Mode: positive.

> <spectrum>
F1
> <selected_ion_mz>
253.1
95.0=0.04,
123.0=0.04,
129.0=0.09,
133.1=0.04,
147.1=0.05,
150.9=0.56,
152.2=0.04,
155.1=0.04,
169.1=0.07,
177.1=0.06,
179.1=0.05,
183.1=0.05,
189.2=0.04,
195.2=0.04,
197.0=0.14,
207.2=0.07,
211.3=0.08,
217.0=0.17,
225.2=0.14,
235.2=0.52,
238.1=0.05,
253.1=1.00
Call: Ion formula probably C9H17O8+. This spectrum alone may not be enough to confirm it.

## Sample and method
Acquired on: LTQ-FT
